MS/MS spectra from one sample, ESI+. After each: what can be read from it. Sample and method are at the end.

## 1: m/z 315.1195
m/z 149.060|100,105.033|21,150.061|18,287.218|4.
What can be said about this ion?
[M+H]+ of C18H18O5, probably Diethylene glycol dibenzoate, O=C(OCCOCCOC(=O)c1ccccc1)c1ccccc1. This scan alone may not settle the call. Estimated probability 0.84. RT = 47 s.
Peaks: 149.060 C9H9O2+ loss of C9H10O3 | 105.033 C7H5O+ benzoyl
Structure candidates for C18H18O5 [M+H]+, most likely first: Diethylene glycol dibenzoate, O=C(OCCOCCOC(=O)c1ccccc1)c1ccccc1, p=84% | none of these, p=16%

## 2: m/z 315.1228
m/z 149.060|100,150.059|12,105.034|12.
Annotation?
[M+H]+ of C18H18O5, probably Diethylene glycol dibenzoate, O=C(OCCOCCOC(=O)c1ccccc1)c1ccccc1. This scan alone may not settle the call. Estimated probability 0.87. RT = 49 s.
Peaks: 149.060 C9H9O2+ loss of C9H10O3 | 105.034 C7H5O+ benzoyl
Structure candidates for C18H18O5 [M+H]+, most likely first: Diethylene glycol dibenzoate, O=C(OCCOCCOC(=O)c1ccccc1)c1ccccc1, p=87% | none of these, p=13%

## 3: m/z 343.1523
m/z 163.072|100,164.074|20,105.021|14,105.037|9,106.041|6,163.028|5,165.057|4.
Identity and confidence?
Composition C20H23O5+; not identified further. This scan alone may not settle the call. Much of the strong signal is not assigned to this ion. RT = 50 s

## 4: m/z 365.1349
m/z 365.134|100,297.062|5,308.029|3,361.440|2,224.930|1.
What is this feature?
Best ion formula, uncertain: C20H22NaO5+. This ion alone may not settle the call. RT = 51 s

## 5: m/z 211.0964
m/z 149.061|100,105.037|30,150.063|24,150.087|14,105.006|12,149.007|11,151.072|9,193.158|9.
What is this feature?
[M+H]+ of C11H14O4, probably 2-(2-Hydroxyethoxy)ethyl benzoate, O=C(OCCOCCO)c1ccccc1. This scan alone may not settle the call. Estimated probability 0.76. RT = 51 s.
Peaks: 149.061 C9H9O2+ loss of C2H6O2
Structure candidates for C11H14O4 [M+H]+, most likely first: 2-(2-Hydroxyethoxy)ethyl benzoate, O=C(OCCOCCO)c1ccccc1, p=76% | none of these, p=24%

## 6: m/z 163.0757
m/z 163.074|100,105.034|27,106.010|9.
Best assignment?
Ion C10H11O2+, likely [M+H]+ of C10H10O2; structure open. This scan alone may not settle the call. Estimated probability 0.83. RT = 53 s.
Peaks: 163.074 C10H11O2+ precursor | 105.034 C7H5O+ loss of C3H6O
Structure candidates for C10H10O2 [M+H]+, most likely first: Benzoylacetone, CC(=O)CC(=O)c1ccccc1, p=27% | Allyl benzoate, C=CCOC(=O)c1ccccc1, p=10% | 1-(7-methoxycyclohepta-1,3,4,6-tetraen-1-yl)ethanone, COC1=CC=C=CC=C1C(C)=O, p=7% | none of these, p=56%

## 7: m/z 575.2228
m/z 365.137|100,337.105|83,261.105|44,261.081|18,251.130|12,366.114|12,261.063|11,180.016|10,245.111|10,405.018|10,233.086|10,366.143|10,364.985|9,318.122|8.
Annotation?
Ion C31H36NaO9+, likely [M+Na]+ of C31H36O9; structure open. This scan alone may not settle the call. Estimated probability 0.74. RT = 54 s.
Peaks: 405.018 C19H10NaO9+ loss of C12H26 | 261.063 C10H13O8+ | 251.130 C14H19O4+

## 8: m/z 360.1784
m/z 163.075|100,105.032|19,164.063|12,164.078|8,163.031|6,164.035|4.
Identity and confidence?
Tentatively Di(propylene glycol) dibenzoate, CC(COCC(C)OC(=O)c1ccccc1)OC(=O)c1ccccc1 (C20H22O5, [M+NH4]+). Estimated probability 0.62. RT = 54 s.
Peaks: 164.035 C8H6NO3+ loss of C12H20O2 | 163.075 C10H11O2+ loss of C10H15NO3 | 105.032 C7H5O+
Structure candidates for C20H22O5 [M+NH4]+, most likely first: Di(propylene glycol) dibenzoate, CC(COCC(C)OC(=O)c1ccccc1)OC(=O)c1ccccc1, p=62% | 2-(2-benzoyloxypropoxy)propyl benzoate, CC(COC(=O)c1ccccc1)OCC(C)OC(=O)c1ccccc1, p=14% | 2-(1-benzoyloxypropan-2-yloxy)propyl benzoate, CC(COC(=O)c1ccccc1)OC(C)COC(=O)c1ccccc1, p=6% | 3-(3-benzoyloxypropoxy)propyl benzoate, O=C(OCCCOCCCOC(=O)c1ccccc1)c1ccccc1, p=4% | none of these, p=14%

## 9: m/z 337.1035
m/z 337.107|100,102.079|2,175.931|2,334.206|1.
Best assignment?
Best ion formula, uncertain: C18H18NaO5+. This scan alone may not settle the call. RT = 64 s

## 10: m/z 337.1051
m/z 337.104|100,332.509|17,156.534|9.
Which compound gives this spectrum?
Best ion formula, uncertain: C18H18NaO5+. This ion alone may not settle the call. RT = 80 s

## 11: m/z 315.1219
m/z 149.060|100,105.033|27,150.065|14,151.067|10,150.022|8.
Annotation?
[M+H]+ of C18H18O5, probably Diethylene glycol dibenzoate, O=C(OCCOCCOC(=O)c1ccccc1)c1ccccc1. Estimated probability 0.84. RT = 84 s.
Peaks: 149.060 C9H9O2+ loss of C9H10O3 | 105.033 C7H5O+ benzoyl
Structure candidates for C18H18O5 [M+H]+, most likely first: Diethylene glycol dibenzoate, O=C(OCCOCCOC(=O)c1ccccc1)c1ccccc1, p=84% | none of these, p=16%

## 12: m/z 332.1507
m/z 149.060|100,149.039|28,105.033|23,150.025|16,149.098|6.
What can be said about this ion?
Likely Diethylene glycol dibenzoate, O=C(OCCOCCOC(=O)c1ccccc1)c1ccccc1 or a close isomer (C18H18O5, [M+NH4]+). Class: Benzene and substituted derivatives. Estimated probability 0.85. RT = 84 s.
Peaks: 149.098 C10H13O+ loss of C8H9NO4 | 149.060 C9H9O2+ loss of C9H13NO3 | 105.033 C7H5O+
Structure candidates for C18H18O5 [M+NH4]+, most likely first: Diethylene glycol dibenzoate, O=C(OCCOCCOC(=O)c1ccccc1)c1ccccc1, p=43% | none of these, p=57%

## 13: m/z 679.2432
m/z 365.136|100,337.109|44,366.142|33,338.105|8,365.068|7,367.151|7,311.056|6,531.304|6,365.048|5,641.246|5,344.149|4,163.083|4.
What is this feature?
Best ion formula, uncertain: C35H35N8O5S+. This scan alone may not settle the call. Estimated probability 0.67. RT = 104 s.
Peaks: 531.304 C32H35N8+ loss of C3O5S | 163.083 C4H11N4O3+
Structure candidates for C35H34N8O5S [M+H]+, most likely first: [C-]#[N+]C(=Cc1cc2c(s1)-c1ccc(N(C)CCOC(=O)NCc3ccc(COc4nc(N)nc5nc[nH]c45)cc3)cc1C2(C)C)C(=O)OC, p=22% | COC(=O)C(C#N)=Cc1cc2c(s1)-c1ccc(N(C)CCOC(=O)NCc3ccc(COc4nc(N)nc5nc[nH]c45)cc3)cc1C2(C)C, p=7% | none of these, p=71%

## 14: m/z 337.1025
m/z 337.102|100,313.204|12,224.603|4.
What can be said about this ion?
Composition C18H18NaO5+; not identified further. This ion alone may not settle the call. RT = 112 s

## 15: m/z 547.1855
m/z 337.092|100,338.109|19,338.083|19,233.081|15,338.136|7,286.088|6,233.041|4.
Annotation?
Candidate ion formulas, none certain: C25H31N4O8S+ (score 0.10, explains 96%). RT = 112 s

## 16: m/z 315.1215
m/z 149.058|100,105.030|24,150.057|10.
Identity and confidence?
Likely Diethylene glycol dibenzoate, O=C(OCCOCCOC(=O)c1ccccc1)c1ccccc1 or a close isomer (C18H18O5, [M+H]+). Estimated probability 0.89. RT = 113 s.
Peaks: 149.058 C9H9O2+ loss of C9H10O3
Structure candidates for C18H18O5 [M+H]+, most likely first: Diethylene glycol dibenzoate, O=C(OCCOCCOC(=O)c1ccccc1)c1ccccc1, p=44% | none of these, p=56%

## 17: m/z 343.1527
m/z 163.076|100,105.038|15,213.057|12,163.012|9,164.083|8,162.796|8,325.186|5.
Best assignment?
Tentatively Di(propylene glycol) dibenzoate, CC(COCC(C)OC(=O)c1ccccc1)OC(=O)c1ccccc1 (C20H22O5, [M+H]+). This scan alone may not settle the call. Estimated probability 0.63. RT = 114 s.
Peaks: 163.076 C10H11O2+ loss of C10H12O3
Structure candidates for C20H22O5 [M+H]+, most likely first: Di(propylene glycol) dibenzoate, CC(COCC(C)OC(=O)c1ccccc1)OC(=O)c1ccccc1, p=63% | none of these, p=37%

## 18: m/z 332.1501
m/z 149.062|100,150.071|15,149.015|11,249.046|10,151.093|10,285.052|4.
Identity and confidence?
Best ion formula, uncertain: C18H22NO5+. This scan alone may not settle the call. Much of the strong signal is not assigned to this ion. RT = 116 s

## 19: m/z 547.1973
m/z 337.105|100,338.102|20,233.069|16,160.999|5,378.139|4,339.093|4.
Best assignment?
Candidate ion formulas, none certain: C32H32KN2O4+ (score 0.15, explains 90%). RT = 121 s

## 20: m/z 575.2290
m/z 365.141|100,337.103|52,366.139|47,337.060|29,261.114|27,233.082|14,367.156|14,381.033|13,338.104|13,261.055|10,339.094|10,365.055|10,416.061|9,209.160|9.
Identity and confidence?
Ion C31H36NaO9+, likely [M+Na]+ of C31H36O9; structure open. This scan alone may not settle the call. Estimated probability 0.73. RT = 126 s.
Peaks: 365.141 C22H21O5+ | 261.114 C15H17O4+ | 233.082 C13H13O4+

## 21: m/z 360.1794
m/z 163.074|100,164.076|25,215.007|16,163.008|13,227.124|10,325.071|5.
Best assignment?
Likely Di(propylene glycol) dibenzoate, CC(COCC(C)OC(=O)c1ccccc1)OC(=O)c1ccccc1 or a close isomer (C20H22O5, [M+NH4]+). This scan alone may not settle the call. Estimated probability 0.79. RT = 127 s.
Peaks: 163.074 C10H11O2+ loss of C10H15NO3
Structure candidates for C20H22O5 [M+NH4]+, most likely first: Di(propylene glycol) dibenzoate, CC(COCC(C)OC(=O)c1ccccc1)OC(=O)c1ccccc1, p=46% | 2-(2-benzoyloxypropoxy)propyl benzoate, CC(COC(=O)c1ccccc1)OCC(C)OC(=O)c1ccccc1, p=19% | 2-(1-benzoyloxypropan-2-yloxy)propyl benzoate, CC(COC(=O)c1ccccc1)OC(C)COC(=O)c1ccccc1, p=9% | 3-(3-benzoyloxypropoxy)propyl benzoate, O=C(OCCCOCCCOC(=O)c1ccccc1)c1ccccc1, p=8% | none of these, p=18%

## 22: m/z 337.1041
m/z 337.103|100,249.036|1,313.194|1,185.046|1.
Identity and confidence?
Best ion formula, uncertain: C18H18NaO5+. This ion alone may not settle the call. RT = 144 s

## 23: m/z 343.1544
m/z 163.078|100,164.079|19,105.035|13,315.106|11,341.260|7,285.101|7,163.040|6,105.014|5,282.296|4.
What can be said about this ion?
Composition C20H23O5+; not identified further. This scan alone may not settle the call. Much of the strong signal is not assigned to this ion. RT = 147 s

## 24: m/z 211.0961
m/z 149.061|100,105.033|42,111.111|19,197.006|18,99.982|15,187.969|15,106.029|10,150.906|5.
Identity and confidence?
[M+H]+ of C11H14O4, probably 2-(2-Hydroxyethoxy)ethyl benzoate, O=C(OCCOCCO)c1ccccc1. Estimated probability 0.70. RT = 153 s.
Peaks: 149.061 C9H9O2+ loss of C2H6O2 | 105.033 C7H5O+ benzoyl
Structure candidates for C11H14O4 [M+H]+, most likely first: 2-(2-Hydroxyethoxy)ethyl benzoate, O=C(OCCOCCO)c1ccccc1, p=70% | none of these, p=30%

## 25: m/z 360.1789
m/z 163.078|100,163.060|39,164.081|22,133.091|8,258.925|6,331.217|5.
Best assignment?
Composition C20H26NO5+; not identified further. This scan alone may not settle the call. Much of the strong signal is not assigned to this ion. RT = 158 s

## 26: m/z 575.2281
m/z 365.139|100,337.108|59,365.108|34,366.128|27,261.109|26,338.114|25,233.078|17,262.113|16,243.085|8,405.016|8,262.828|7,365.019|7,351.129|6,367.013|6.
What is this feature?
Ion C31H36NaO9+, likely [M+Na]+ of C31H36O9; structure open. This scan alone may not settle the call. Estimated probability 0.74. RT = 162 s.
Peaks: 233.078 C11H14NaO4+

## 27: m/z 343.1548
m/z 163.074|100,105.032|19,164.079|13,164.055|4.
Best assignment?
Tentatively Di(propylene glycol) dibenzoate, CC(COCC(C)OC(=O)c1ccccc1)OC(=O)c1ccccc1 or a related isomer (C20H22O5, [M+H]+). This scan alone may not settle the call. Estimated probability 0.69. RT = 180 s.
Peaks: 163.074 C10H11O2+ loss of C10H12O3 | 105.032 C7H5O+
Structure candidates for C20H22O5 [M+H]+, most likely first: Di(propylene glycol) dibenzoate, CC(COCC(C)OC(=O)c1ccccc1)OC(=O)c1ccccc1, p=35% | 2-(2-benzoyloxypropoxy)propyl benzoate, CC(COC(=O)c1ccccc1)OCC(C)OC(=O)c1ccccc1, p=8% | none of these, p=57%

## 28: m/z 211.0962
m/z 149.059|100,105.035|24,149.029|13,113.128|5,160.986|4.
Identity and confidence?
[M+H]+ of C11H14O4, probably 2-(2-Hydroxyethoxy)ethyl benzoate, O=C(OCCOCCO)c1ccccc1. Class: Benzene and substituted derivatives. Estimated probability 0.81. RT = 186 s.
Peaks: 149.059 C9H9O2+ loss of C2H6O2 | 105.035 C7H5O+ benzoyl
Structure candidates for C11H14O4 [M+H]+, most likely first: 2-(2-Hydroxyethoxy)ethyl benzoate, O=C(OCCOCCO)c1ccccc1, p=81% | none of these, p=19%

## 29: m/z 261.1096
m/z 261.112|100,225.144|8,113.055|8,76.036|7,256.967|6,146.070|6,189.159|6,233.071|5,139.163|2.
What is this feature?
Composition C13H18NaO4+; not identified further. This ion alone may not settle the call. RT = 188 s

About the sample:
Acquired on: maXis
Run type: blank
Method: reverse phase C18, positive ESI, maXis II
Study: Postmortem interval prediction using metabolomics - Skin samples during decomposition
